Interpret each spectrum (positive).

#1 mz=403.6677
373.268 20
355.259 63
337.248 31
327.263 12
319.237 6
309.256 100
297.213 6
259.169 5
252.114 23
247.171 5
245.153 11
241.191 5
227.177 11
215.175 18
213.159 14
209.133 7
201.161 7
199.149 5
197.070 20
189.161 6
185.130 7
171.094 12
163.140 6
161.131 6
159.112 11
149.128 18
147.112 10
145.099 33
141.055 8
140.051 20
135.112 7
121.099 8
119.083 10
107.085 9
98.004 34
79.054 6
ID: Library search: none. Formula: undetermined. By mass alone: 161.131 C12H17+, 107.085 C8H11+, 79.054 C6H7+. tR 336 s.

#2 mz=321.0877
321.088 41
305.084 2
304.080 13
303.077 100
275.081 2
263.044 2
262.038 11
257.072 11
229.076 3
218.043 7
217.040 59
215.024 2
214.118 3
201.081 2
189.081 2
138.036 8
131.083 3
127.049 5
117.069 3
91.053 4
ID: Likely metal adduct ion. (p = 0.70). tR 210 s.

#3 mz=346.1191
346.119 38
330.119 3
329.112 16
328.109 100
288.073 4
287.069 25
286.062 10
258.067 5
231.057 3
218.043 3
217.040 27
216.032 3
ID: Composition C17H17FN3O4+; not identified further. tR 221 s.

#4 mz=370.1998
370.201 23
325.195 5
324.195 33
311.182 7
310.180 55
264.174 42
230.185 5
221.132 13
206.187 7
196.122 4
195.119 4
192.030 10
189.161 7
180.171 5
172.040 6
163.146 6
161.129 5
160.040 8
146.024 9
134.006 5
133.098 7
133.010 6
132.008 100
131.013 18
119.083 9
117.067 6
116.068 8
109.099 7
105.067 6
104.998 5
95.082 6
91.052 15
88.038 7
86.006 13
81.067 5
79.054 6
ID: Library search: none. Formula: undetermined. By mass alone: 163.146 C12H19+, 88.038 C3H6NO2+, 79.054 C6H7+. tR 311 s.

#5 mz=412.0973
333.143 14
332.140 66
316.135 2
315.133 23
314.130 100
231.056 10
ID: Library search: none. Formula candidates: C17H22N3O5S2+ 0.25. Losses from the precursor: SO3 to 332.140. tR 204 s.

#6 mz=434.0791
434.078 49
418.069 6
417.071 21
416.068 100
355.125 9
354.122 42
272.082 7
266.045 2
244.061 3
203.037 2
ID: Best ion formula, uncertain: C17H18FN3NaO6S+. Another ion of the same compound would help confirm this. tR 204 s.

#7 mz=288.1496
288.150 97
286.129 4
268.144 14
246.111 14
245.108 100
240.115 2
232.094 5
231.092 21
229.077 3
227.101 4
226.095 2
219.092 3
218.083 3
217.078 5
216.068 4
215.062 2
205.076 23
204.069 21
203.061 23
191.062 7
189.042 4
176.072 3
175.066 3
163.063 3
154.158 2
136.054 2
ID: Best ion formula, uncertain: C16H19FN3O+. May be an in-source fragment. tR 174 s.

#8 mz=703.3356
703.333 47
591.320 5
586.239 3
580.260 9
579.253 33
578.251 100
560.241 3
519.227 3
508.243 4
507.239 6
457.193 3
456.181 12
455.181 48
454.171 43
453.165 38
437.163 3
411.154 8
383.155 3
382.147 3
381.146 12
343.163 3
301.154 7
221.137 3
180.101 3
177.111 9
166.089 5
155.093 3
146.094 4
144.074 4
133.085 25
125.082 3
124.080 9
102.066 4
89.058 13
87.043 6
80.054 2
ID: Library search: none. Formula: undetermined. By mass alone: 133.085 C6H13O3+, 89.058 C4H9O2+, 87.043 C4H7O2+. Possible markers: 133.085 (polyethylene glycol unit). tR 289 s.

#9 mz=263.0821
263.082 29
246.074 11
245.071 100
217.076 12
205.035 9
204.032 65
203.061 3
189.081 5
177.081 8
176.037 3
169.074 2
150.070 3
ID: Likely formula C13H11FN2O3 ([M+H]+, ion C13H12FN2O3+). Class: Quinolines and derivatives. (p = 0.86). tR 215 s.
Chance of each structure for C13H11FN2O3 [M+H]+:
0.41 Nc1cc2c(cc1F)c(=O)c(C(=O)O)cn2C1CC1
0.03 Nc1c(F)ccc2c1c(=O)c(C(=O)O)cn2C1CC1
0.56 other
Fragment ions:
263.082: C13H12FN2O3+ (precursor)
245.071: C13H10FN2O2+ loss of H2O
217.076: C12H10FN2O+ loss of CH2O2
204.032: C10H5FN2O2+•
189.081: C11H10FN2+ loss of C2H2O3
177.081: C10H10FN2+ loss of C3H2O3

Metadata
Source: Homo sapiens
Mass spectrometer: maXis
Study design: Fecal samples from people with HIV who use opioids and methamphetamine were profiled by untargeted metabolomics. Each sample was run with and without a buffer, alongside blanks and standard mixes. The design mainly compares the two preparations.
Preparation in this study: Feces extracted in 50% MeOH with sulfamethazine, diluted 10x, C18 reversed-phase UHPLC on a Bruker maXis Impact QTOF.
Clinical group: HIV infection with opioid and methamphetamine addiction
Method: C18 RP-UHPLC, Bruker maXis Impact
Treatment: no buffer
Material: feces
Extract: 50% methanol
Dataset: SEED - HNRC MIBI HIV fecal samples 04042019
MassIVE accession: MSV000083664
